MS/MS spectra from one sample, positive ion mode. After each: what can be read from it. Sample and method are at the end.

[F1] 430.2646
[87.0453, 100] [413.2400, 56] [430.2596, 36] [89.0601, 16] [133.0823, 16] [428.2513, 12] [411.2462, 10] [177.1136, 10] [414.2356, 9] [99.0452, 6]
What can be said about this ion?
Tentative composition C18H40NO10+. Another ion of the same compound would help confirm this. RT = 2.9 min

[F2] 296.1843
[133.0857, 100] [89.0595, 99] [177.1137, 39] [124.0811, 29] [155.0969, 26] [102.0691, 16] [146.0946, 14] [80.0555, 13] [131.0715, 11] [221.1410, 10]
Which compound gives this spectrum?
Likely formula C16H25NO4 ([M+H]+, ion C16H26NO4+). A better scan would help confirm this. Estimated probability 0.74. RT = 2.9 min

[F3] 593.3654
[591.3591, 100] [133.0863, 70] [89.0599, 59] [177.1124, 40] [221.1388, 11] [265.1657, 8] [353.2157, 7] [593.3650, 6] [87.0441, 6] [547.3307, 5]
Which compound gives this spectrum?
By mass alone: 89.0599 C4H9O2+, 87.0441 C4H7O2+. No formula scored well. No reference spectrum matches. RT = 3.0 min

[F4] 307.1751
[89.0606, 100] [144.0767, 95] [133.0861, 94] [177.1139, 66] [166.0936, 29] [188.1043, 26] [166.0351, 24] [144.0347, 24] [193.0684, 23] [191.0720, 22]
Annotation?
No formula scored well. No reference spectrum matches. RT = 3.0 min

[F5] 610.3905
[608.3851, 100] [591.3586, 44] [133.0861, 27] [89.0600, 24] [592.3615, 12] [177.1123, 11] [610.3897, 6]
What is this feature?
By mass alone: 89.0600 C4H9O2+. No formula scored well. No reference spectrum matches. RT = 3.0 min

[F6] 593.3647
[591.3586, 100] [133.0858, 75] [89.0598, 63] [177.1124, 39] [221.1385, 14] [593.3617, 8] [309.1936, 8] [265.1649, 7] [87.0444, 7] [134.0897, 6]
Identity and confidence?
By mass alone: 89.0598 C4H9O2+, 87.0444 C4H7O2+. No formula scored well. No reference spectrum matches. RT = 3.0 min

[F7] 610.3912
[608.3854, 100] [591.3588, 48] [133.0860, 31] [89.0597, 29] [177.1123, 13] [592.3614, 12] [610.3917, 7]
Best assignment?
By mass alone: 89.0597 C4H9O2+. No formula scored well. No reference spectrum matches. RT = 3.0 min

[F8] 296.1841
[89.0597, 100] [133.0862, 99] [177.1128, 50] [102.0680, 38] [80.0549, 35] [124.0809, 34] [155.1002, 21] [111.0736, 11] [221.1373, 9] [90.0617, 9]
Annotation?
Tentative composition C16H26NO4+. A better scan would help confirm this. Estimated probability 0.74. RT = 3.0 min

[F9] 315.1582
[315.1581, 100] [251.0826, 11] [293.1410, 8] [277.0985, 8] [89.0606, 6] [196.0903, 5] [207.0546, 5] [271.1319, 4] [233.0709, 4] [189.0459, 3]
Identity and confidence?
Tentative composition C19H23O4+. A better scan would help confirm this. RT = 3.0 min

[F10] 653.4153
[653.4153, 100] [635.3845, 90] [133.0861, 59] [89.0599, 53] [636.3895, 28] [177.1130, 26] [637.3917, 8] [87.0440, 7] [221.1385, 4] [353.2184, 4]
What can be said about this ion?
By mass alone: 89.0599 C4H9O2+, 87.0440 C4H7O2+. No formula scored well. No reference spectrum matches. RT = 3.0 min

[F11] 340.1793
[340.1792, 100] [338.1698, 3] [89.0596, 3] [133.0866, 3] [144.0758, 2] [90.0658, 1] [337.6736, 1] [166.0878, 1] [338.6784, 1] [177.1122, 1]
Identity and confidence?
By mass alone: 144.0758 C5H10N3O2+, 89.0596 C4H9O2+. No formula scored well. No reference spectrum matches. RT = 3.0 min

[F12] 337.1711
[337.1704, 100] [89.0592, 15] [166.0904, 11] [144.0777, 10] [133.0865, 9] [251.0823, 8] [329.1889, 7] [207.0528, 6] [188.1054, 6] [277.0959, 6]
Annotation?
By mass alone: 89.0592 C4H9O2+. No formula scored well. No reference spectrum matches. RT = 3.0 min

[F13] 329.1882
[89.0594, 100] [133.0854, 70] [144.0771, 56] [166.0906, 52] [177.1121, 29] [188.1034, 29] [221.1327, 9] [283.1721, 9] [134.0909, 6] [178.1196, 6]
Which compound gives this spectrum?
Tentative composition C19H25N2O3+. A better scan would help confirm this. Estimated probability 0.73. RT = 3.0 min.
Assigned peaks: 221.1327 = C17H17+

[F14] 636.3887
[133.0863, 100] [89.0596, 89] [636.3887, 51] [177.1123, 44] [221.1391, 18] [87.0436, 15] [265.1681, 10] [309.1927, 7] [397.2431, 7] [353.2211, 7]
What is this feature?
By mass alone: 89.0596 C4H9O2+, 87.0436 C4H7O2+. No formula scored well. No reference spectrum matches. RT = 3.0 min

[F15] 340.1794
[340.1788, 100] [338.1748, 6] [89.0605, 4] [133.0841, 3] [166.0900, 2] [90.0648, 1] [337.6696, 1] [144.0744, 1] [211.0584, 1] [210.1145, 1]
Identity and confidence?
By mass alone: 89.0605 C4H9O2+. No formula scored well. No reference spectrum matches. RT = 3.0 min

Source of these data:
Organism: Homo sapiens
Instrument: maXis
Study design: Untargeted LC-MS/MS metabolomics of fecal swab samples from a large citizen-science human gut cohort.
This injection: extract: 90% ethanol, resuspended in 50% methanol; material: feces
Data set: AmericanGut3K dataset
